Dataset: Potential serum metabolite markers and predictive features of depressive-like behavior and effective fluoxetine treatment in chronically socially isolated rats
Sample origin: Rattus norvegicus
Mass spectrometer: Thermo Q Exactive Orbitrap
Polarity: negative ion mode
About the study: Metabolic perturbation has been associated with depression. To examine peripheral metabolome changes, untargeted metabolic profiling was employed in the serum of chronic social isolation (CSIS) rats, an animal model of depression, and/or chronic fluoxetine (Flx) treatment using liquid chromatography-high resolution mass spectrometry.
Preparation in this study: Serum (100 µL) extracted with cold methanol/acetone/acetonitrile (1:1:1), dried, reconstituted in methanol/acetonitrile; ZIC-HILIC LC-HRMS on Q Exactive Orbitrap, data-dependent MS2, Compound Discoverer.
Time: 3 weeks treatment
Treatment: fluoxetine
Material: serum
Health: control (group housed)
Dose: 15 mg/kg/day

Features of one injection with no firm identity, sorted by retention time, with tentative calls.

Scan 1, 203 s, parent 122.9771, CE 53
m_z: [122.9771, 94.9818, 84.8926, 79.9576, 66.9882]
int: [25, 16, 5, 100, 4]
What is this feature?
Likely inorganic or metal-containing ion.

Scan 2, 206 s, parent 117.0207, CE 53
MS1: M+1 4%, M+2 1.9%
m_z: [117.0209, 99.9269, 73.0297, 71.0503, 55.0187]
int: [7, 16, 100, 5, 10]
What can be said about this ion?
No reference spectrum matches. No confident formula.

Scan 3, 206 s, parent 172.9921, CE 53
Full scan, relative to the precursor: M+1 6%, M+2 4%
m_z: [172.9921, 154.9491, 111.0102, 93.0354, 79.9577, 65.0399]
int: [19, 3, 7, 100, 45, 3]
ion: ["precursor", null, null, "C6H5O- (loss of SO3)", null, null]
Which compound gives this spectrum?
Likely formula C6H6O4S ([M-H]-, ion C6H5O4S-).
Possible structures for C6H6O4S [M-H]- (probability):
O-phenolsulfonic acid, O=S(=O)(O)c1ccccc1O (0.20)
Phenylsulfate, O=S(=O)(O)Oc1ccccc1 (0.18)
Phenolsulfonic acid, O=S(=O)(O)c1ccc(O)cc1 (0.09)
m-Phenolsulfonic acid, O=S(=O)(O)c1cccc(O)c1 (0.09)
4-oxocyclohexa-1,5-diene-1-sulfonic acid, O=C1C=CC(S(=O)(=O)O)=CC1 (0.08)
other (0.36)
